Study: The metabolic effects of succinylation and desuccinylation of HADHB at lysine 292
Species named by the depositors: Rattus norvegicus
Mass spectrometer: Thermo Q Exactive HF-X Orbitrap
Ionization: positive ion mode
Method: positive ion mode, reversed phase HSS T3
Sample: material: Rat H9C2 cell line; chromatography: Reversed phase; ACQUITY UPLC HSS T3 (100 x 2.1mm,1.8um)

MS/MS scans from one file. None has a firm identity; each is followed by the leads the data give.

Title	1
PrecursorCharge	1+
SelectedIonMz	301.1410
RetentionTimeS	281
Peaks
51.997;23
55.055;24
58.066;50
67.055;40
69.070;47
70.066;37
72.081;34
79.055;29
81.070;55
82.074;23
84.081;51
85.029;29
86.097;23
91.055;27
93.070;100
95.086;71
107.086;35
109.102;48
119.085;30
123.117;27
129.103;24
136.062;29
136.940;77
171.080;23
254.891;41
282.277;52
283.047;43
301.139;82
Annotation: Low-mass fragments fit 136.062 C5H6N5+, 123.117 C9H15+, 109.102 C8H13+, 107.086 C8H11+, 95.086 C7H11+, 93.070 C7H9+, 91.055 C7H7+, 86.097 C5H12N+, 85.029 C4H5O2+, 84.081 C5H10N+, 81.070 C6H9+, 79.055 C6H7+, 72.081 C4H10N+, 70.066 C4H8N+, 69.070 C5H9+, 67.055 C5H7+, 58.066 C3H8N+, 55.055 C4H7+.

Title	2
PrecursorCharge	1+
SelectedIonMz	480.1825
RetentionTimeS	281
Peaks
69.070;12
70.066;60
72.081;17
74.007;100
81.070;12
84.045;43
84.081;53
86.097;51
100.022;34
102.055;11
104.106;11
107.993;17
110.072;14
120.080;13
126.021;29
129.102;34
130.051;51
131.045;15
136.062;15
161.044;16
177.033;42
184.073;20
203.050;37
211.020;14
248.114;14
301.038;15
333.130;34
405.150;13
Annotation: Low-mass fragments fit 136.062 C5H6N5+, 130.051 C5H8NO3+, 110.072 C5H8N3+, 102.055 C4H8NO2+, 86.097 C5H12N+, 84.081 C5H10N+, 84.045 C4H6NO+, 81.070 C6H9+, 72.081 C4H10N+, 70.066 C4H8N+, 69.070 C5H9+.

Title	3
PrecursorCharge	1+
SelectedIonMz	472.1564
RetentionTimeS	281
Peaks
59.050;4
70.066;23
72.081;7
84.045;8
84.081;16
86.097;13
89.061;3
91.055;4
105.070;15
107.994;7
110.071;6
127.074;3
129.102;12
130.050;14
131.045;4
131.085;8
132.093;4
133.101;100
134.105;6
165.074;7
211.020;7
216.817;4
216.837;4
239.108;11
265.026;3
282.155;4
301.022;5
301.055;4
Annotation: Low-mass fragments fit 130.050 C5H8NO3+, 86.097 C5H12N+, 84.081 C5H10N+, 84.045 C4H6NO+, 72.081 C4H10N+, 70.066 C4H8N+.

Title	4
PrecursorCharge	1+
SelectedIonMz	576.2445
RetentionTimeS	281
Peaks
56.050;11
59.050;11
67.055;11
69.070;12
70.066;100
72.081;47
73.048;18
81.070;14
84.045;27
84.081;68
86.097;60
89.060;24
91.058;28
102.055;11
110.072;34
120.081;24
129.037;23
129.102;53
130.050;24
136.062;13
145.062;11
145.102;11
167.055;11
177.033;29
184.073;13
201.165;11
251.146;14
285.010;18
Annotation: Low-mass fragments fit 145.102 C11H13+, 136.062 C5H6N5+, 130.050 C5H8NO3+, 120.081 C8H10N+, 110.072 C5H8N3+, 102.055 C4H8NO2+, 89.060 C4H9O2+, 86.097 C5H12N+, 84.081 C5H10N+, 84.045 C4H6NO+, 81.070 C6H9+, 72.081 C4H10N+, 70.066 C4H8N+, 69.070 C5H9+, 67.055 C5H7+, 59.050 C3H7O+, 56.050 C3H6N+.

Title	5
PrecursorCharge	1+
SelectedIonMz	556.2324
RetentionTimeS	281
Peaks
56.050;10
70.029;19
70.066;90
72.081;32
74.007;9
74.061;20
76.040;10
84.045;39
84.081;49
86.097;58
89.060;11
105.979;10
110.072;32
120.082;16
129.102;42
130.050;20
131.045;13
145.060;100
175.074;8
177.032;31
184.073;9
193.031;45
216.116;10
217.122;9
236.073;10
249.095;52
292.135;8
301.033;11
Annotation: Low-mass fragments fit 130.050 C5H8NO3+, 120.082 C8H10N+, 110.072 C5H8N3+, 89.060 C4H9O2+, 86.097 C5H12N+, 84.081 C5H10N+, 84.045 C4H6NO+, 76.040 C2H6NO2+, 74.061 C3H8NO+, 72.081 C4H10N+, 70.066 C4H8N+, 70.029 C3H4NO+, 56.050 C3H6N+.

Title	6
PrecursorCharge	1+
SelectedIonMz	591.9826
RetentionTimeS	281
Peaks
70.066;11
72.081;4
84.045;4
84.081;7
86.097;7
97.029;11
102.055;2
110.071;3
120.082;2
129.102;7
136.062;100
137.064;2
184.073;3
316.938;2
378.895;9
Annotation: Low-mass fragments fit 136.062 C5H6N5+, 97.029 C5H5O2+, 86.097 C5H12N+, 84.081 C5H10N+, 70.066 C4H8N+.

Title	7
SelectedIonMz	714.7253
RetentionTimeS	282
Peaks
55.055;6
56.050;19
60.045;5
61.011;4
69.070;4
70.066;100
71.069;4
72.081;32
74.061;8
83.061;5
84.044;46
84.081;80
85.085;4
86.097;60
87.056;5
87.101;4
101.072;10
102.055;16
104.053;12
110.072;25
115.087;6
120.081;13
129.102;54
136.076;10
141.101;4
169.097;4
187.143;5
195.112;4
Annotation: Low-mass fragments fit 120.081 C8H10N+, 115.087 C5H11N2O+, 110.072 C5H8N3+, 102.055 C4H8NO2+, 101.072 C4H9N2O+, 86.097 C5H12N+, 84.081 C5H10N+, 84.044 C4H6NO+, 74.061 C3H8NO+, 72.081 C4H10N+, 70.066 C4H8N+, 60.045 C2H6NO+, 56.050 C3H6N+, 55.055 C4H7+.

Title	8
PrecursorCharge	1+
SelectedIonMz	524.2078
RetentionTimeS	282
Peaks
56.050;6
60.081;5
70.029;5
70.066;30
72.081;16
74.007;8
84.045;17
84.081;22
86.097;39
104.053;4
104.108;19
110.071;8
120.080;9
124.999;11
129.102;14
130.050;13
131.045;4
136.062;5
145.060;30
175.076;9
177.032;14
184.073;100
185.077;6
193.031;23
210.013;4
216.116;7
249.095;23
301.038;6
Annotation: Low-mass fragments fit 136.062 C5H6N5+, 130.050 C5H8NO3+, 104.108 C5H14NO+, 86.097 C5H12N+, 84.081 C5H10N+, 84.045 C4H6NO+, 72.081 C4H10N+, 70.066 C4H8N+, 70.029 C3H4NO+, 56.050 C3H6N+.

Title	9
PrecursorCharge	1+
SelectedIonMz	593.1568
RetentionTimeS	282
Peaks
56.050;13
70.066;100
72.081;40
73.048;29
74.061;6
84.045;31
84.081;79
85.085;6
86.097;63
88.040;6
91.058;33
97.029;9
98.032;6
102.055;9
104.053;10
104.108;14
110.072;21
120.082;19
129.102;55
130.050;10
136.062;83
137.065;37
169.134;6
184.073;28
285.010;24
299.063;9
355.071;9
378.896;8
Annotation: Low-mass fragments fit 169.134 C9H17N2O+, 136.062 C5H6N5+, 130.050 C5H8NO3+, 120.082 C8H10N+, 110.072 C5H8N3+, 104.108 C5H14NO+, 102.055 C4H8NO2+, 97.029 C5H5O2+, 88.040 C3H6NO2+, 86.097 C5H12N+, 84.081 C5H10N+, 84.045 C4H6NO+, 74.061 C3H8NO+, 72.081 C4H10N+, 70.066 C4H8N+, 56.050 C3H6N+.

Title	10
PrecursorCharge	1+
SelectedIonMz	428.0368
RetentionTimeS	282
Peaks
70.066;3
73.048;4
84.081;2
85.029;2
91.058;5
97.028;5 = C5H5O2+
136.062;100 = C5H6N5+
137.064;2
149.046;2
167.055;3
301.038;2
348.071;3
359.024;4
Annotation: [M+H]+ of C10H15N5O10P2; probably Adenosine 5'-diphosphate, Nc1ncnc2c1ncn2C1OC(COP(=O)(O)OP(=O)(O)O)C(O)C1O or a near isomer.
Ranked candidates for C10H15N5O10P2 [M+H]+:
Adenosine 5'-diphosphate, Nc1ncnc2c1ncn2C1OC(COP(=O)(O)OP(=O)(O)O)C(O)C1O (0.36)
Adenosine 3',5'-diphosphate, Nc1ncnc2c1ncn2C1OC(COP(=O)(O)O)C(OP(=O)(O)O)C1O (0.06)
not listed (0.58)

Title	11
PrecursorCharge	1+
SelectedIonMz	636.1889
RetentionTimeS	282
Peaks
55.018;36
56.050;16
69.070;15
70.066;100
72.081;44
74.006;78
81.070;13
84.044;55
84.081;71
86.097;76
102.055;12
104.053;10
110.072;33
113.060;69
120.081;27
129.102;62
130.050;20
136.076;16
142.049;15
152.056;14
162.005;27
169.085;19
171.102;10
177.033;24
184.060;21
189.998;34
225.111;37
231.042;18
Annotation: Low-mass fragments fit 136.076 C8H10NO+, 130.050 C5H8NO3+, 120.081 C8H10N+, 113.060 C6H9O2+, 110.072 C5H8N3+, 102.055 C4H8NO2+, 86.097 C5H12N+, 84.081 C5H10N+, 84.044 C4H6NO+, 81.070 C6H9+, 72.081 C4H10N+, 70.066 C4H8N+, 69.070 C5H9+, 56.050 C3H6N+, 55.018 C3H3O+.

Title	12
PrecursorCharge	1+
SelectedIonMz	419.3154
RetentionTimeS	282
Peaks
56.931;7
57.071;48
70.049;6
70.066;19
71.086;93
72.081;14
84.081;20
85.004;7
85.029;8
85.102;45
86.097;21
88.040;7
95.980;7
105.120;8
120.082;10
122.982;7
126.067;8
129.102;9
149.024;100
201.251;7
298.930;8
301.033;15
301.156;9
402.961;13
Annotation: Low-mass fragments fit 126.067 C5H8N3O+, 120.082 C8H10N+, 88.040 C3H6NO2+, 86.097 C5H12N+, 85.102 C6H13+, 85.029 C4H5O2+, 84.081 C5H10N+, 72.081 C4H10N+, 71.086 C5H11+, 70.066 C4H8N+, 57.071 C4H9+.

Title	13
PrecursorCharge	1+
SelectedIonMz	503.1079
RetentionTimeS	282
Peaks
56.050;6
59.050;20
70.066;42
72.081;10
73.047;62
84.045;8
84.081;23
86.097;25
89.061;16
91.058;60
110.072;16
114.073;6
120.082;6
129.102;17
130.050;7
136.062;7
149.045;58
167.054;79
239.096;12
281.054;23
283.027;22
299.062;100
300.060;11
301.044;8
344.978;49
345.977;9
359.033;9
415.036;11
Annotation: Low-mass fragments fit 149.045 C5H9O5+, 136.062 C5H6N5+, 130.050 C5H8NO3+, 120.082 C8H10N+, 110.072 C5H8N3+, 89.061 C4H9O2+, 86.097 C5H12N+, 84.081 C5H10N+, 84.045 C4H6NO+, 72.081 C4H10N+, 70.066 C4H8N+, 59.050 C3H7O+.

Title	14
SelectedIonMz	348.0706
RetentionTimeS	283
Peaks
72.081;3
81.070;3
93.070;2
95.086;3
97.029;8 = C5H5O2+
136.062;100 = C5H6N5+ protonated adenine
137.066;3
148.964;2
226.127;4
301.044;3
Annotation: [M+H]+ of C10H14N5O7P, probably adenosine 5'-monophosphate, Nc1ncnc2c1ncn2C1OC(COP(=O)(O)O)C(O)C1O. Class: Purine nucleotides.
Ranked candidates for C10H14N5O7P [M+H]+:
adenosine 5'-monophosphate, Nc1ncnc2c1ncn2C1OC(COP(=O)(O)O)C(O)C1O (0.76)
2'-Adenylic acid, Nc1ncnc2c1ncn2C1OC(CO)C(O)C1OP(=O)(O)O (0.05)
3'-AMP, Nc1ncnc2c1ncn2C1OC(CO)C(OP(=O)(O)O)C1O (0.04)
7-(5-O-phosphono-ribofuranosyl)-7H-purin-2-amine, N=c1nc2ncn(C3OC(COP(=O)(O)O)C(O)C3O)c2c[nH]1 (0.03)
not listed (0.12)

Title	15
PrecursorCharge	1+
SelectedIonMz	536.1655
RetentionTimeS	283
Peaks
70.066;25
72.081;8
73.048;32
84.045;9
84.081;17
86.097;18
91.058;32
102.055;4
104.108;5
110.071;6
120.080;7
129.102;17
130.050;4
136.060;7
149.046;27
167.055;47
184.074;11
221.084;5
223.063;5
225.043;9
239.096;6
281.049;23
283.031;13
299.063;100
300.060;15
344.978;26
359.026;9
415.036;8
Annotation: Low-mass fragments fit 104.108 C5H14NO+, 86.097 C5H12N+, 84.081 C5H10N+, 84.045 C4H6NO+, 72.081 C4H10N+, 70.066 C4H8N+.

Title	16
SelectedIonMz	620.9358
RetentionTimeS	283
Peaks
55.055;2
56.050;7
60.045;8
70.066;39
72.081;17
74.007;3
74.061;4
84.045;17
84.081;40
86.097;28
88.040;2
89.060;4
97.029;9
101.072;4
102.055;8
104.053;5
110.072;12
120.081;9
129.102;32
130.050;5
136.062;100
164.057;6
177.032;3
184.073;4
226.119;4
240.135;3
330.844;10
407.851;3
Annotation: Low-mass fragments fit 136.062 C5H6N5+, 130.050 C5H8NO3+, 120.081 C8H10N+, 110.072 C5H8N3+, 102.055 C4H8NO2+, 97.029 C5H5O2+, 86.097 C5H12N+, 84.081 C5H10N+, 84.045 C4H6NO+, 72.081 C4H10N+, 70.066 C4H8N+, 60.045 C2H6NO+, 56.050 C3H6N+.

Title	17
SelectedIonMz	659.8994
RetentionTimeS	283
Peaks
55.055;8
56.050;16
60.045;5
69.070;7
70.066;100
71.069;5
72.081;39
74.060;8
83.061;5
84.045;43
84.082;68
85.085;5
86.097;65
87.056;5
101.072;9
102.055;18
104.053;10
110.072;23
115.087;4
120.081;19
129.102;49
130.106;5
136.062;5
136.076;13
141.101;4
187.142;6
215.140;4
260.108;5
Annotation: Low-mass fragments fit 136.062 C5H6N5+, 120.081 C8H10N+, 110.072 C5H8N3+, 102.055 C4H8NO2+, 101.072 C4H9N2O+, 87.056 C3H7N2O+, 86.097 C5H12N+, 84.082 C5H10N+, 84.045 C4H6NO+, 74.060 C3H8NO+, 72.081 C4H10N+, 70.066 C4H8N+, 69.070 C5H9+, 56.050 C3H6N+, 55.055 C4H7+.

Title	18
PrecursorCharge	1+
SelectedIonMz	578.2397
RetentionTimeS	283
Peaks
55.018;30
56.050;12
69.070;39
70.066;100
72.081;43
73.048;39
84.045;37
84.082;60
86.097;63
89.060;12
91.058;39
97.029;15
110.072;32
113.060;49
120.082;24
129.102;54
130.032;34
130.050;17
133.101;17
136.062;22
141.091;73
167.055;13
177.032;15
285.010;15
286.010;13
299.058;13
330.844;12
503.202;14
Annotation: Low-mass fragments fit 136.062 C5H6N5+, 130.050 C5H8NO3+, 120.082 C8H10N+, 97.029 C5H5O2+, 89.060 C4H9O2+, 86.097 C5H12N+, 84.082 C5H10N+, 84.045 C4H6NO+, 72.081 C4H10N+, 70.066 C4H8N+, 69.070 C5H9+, 55.018 C3H3O+.

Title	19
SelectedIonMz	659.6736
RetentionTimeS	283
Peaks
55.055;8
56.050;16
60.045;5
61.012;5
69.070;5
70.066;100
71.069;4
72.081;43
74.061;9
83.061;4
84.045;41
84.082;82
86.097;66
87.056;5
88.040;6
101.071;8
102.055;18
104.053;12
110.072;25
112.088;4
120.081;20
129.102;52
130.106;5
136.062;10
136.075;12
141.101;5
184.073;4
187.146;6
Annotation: Low-mass fragments fit 136.062 C5H6N5+, 120.081 C8H10N+, 110.072 C5H8N3+, 102.055 C4H8NO2+, 101.071 C4H9N2O+, 88.040 C3H6NO2+, 87.056 C3H7N2O+, 86.097 C5H12N+, 84.082 C5H10N+, 84.045 C4H6NO+, 74.061 C3H8NO+, 72.081 C4H10N+, 70.066 C4H8N+, 60.045 C2H6NO+, 56.050 C3H6N+, 55.055 C4H7+.
